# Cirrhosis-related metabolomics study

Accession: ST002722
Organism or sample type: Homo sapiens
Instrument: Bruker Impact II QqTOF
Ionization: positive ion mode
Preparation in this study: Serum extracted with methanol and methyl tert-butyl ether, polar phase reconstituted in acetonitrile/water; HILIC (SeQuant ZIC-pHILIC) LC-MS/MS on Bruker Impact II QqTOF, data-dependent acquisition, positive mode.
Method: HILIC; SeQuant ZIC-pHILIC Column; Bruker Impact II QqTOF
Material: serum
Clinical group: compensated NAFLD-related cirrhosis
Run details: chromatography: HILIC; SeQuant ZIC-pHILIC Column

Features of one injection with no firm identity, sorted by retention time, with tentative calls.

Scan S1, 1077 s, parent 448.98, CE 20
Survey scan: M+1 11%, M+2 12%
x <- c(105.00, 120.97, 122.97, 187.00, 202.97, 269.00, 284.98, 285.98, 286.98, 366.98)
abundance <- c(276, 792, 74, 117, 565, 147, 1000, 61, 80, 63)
Reads as inorganic or metal-containing ion. Confidence 0.80.

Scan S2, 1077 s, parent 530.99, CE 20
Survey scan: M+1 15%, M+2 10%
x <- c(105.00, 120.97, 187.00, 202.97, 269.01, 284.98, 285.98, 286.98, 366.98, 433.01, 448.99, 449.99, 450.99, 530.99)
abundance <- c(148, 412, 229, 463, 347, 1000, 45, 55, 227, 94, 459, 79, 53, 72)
Reads as inorganic or metal-containing ion. Confidence 0.80.

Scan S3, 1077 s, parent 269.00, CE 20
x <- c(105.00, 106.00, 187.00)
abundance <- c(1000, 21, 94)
Likely salt cluster ion: C6H9O6Na4+. A better scan would help confirm this. Confidence 0.93.

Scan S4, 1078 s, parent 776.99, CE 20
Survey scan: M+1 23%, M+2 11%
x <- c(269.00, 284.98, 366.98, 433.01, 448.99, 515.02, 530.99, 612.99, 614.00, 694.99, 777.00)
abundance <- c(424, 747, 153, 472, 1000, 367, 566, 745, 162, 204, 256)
Likely salt cluster ion: C16H27O20PNa9+. A better scan would help confirm this. Confidence 0.84.

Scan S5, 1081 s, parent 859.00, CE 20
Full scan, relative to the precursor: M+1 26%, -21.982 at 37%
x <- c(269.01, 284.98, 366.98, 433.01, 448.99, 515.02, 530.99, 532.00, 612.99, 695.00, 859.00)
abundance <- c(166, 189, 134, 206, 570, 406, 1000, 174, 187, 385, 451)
Likely salt cluster ion: C18H30O22PNa10+. Confidence 0.90.

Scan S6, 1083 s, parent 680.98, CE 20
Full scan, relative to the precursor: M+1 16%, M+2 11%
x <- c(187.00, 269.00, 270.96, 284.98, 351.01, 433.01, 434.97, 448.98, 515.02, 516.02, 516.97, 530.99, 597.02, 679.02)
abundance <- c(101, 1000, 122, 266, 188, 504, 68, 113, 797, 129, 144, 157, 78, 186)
Likely salt cluster ion: C13H22O18PNa8+. Confidence 0.84.

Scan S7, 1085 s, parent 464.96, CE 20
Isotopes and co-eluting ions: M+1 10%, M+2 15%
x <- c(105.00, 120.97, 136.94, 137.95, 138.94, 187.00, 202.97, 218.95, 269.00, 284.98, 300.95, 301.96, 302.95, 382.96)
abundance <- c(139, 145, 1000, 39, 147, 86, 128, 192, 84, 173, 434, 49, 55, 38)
Reads as inorganic or metal-containing ion. A better scan would help confirm this. Confidence 0.78.

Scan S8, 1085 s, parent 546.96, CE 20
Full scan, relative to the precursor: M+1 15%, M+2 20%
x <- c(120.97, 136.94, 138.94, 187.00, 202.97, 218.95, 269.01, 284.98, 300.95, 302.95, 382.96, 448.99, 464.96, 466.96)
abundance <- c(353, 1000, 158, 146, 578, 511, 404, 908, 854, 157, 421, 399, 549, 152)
Reads as inorganic or metal-containing ion. Confidence 0.80.

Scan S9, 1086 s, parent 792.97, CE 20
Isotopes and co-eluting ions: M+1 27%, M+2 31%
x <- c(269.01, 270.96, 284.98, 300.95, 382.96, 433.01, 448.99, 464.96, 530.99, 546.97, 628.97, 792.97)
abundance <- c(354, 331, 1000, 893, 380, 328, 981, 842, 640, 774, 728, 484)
Likely salt cluster ion: C16H27O20PNa8K+. A better scan would help confirm this. Confidence 0.91.

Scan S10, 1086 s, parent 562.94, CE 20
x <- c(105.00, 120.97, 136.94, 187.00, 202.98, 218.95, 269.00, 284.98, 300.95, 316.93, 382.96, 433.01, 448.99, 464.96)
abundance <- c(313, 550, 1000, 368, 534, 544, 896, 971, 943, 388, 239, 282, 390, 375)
Reads as inorganic or metal-containing ion. Confidence 0.80.

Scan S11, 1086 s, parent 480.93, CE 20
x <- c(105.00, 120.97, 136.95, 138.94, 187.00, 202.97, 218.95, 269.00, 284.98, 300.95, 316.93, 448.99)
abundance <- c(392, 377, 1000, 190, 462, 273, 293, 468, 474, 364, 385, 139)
Reads as inorganic or metal-containing ion. Confidence 0.80.

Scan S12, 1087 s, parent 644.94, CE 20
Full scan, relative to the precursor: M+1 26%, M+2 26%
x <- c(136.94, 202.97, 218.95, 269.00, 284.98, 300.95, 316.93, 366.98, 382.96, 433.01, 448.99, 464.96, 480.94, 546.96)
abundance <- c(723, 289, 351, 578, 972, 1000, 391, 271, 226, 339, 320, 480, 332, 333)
Reads as inorganic or metal-containing ion. A better scan would help confirm this. Confidence 0.77.

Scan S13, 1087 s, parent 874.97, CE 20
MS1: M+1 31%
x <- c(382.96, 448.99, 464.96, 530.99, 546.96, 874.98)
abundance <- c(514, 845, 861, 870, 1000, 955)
Likely salt cluster ion: C18H30O22PNa9K+. A better scan would help confirm this. Confidence 0.71.

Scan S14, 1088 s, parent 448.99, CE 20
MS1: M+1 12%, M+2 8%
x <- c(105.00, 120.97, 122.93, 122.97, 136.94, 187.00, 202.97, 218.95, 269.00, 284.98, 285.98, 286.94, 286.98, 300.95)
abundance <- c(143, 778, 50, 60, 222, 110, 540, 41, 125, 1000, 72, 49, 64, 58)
Reads as inorganic or metal-containing ion. Confidence 0.80.

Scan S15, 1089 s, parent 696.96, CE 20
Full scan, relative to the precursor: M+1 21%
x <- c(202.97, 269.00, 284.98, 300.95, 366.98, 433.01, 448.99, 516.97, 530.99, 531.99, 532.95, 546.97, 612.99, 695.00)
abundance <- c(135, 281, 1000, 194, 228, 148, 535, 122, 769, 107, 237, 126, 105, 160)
Reads as inorganic or metal-containing ion. Confidence 0.80.

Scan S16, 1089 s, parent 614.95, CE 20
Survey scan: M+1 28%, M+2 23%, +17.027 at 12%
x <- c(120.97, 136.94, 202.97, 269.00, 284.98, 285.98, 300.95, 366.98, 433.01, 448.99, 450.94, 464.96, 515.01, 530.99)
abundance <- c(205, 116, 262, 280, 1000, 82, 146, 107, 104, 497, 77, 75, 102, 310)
Reads as inorganic or metal-containing ion. Confidence 0.80.

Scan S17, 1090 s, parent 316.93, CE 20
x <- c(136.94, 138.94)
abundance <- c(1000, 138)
Reads as inorganic or metal-containing ion. A better scan would help confirm this. Confidence 0.78.

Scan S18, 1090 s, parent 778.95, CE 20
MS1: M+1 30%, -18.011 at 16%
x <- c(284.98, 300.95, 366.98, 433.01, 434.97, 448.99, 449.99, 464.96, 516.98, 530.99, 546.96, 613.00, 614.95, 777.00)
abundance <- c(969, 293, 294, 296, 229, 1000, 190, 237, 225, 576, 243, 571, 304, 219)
Likely salt cluster ion: C15H25O20PNa8K+. A better scan would help confirm this. Confidence 0.87.

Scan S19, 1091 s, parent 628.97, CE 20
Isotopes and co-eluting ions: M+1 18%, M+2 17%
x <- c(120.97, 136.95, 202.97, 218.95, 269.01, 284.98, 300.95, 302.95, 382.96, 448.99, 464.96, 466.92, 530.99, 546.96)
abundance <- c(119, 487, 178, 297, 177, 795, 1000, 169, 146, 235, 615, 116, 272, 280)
Reads as inorganic or metal-containing ion. Confidence 0.80.

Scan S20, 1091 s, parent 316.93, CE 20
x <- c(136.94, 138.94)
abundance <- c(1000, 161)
Reads as inorganic or metal-containing ion. A better scan would help confirm this. Confidence 0.78.

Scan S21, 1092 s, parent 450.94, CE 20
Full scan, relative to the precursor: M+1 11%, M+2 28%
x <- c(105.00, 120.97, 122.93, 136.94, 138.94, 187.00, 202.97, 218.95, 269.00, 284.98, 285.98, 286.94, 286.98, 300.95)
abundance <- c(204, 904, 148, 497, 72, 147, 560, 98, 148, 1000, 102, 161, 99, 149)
Reads as inorganic or metal-containing ion. Confidence 0.80.

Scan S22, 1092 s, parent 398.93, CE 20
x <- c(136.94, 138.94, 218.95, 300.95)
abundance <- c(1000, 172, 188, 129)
Reads as inorganic or metal-containing ion. Confidence 0.80.

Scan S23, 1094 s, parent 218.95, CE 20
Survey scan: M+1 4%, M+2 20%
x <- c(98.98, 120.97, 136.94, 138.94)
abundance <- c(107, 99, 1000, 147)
Likely salt cluster ion: C2H6O6PNaK+. Confidence 0.97.

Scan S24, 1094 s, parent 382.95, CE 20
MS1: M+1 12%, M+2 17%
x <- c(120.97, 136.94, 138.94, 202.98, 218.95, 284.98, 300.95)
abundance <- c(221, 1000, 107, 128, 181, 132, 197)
Reads as inorganic or metal-containing ion. Confidence 0.80.

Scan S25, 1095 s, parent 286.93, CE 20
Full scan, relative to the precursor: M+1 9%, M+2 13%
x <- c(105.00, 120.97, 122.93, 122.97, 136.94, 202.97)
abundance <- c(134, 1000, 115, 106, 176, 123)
Reads as inorganic or metal-containing ion. Confidence 0.80.

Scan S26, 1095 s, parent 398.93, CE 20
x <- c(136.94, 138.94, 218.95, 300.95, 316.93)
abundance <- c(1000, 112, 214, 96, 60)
Reads as inorganic or metal-containing ion. Confidence 0.80.

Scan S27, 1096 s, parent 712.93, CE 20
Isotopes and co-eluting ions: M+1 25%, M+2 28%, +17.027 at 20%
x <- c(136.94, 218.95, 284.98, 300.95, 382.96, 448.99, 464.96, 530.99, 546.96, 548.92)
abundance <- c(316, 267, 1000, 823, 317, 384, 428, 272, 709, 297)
Likely salt cluster ion: C13H22O18PNa6K2+. Confidence 0.89.

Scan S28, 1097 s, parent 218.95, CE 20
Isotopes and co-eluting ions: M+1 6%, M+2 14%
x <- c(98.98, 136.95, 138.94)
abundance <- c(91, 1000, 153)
Reads as inorganic or metal-containing ion. Confidence 0.80.

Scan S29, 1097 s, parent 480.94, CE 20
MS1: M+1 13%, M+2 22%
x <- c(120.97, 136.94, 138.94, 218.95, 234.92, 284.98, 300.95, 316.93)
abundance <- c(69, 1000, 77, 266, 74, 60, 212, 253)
Reads as inorganic or metal-containing ion. Confidence 0.80.
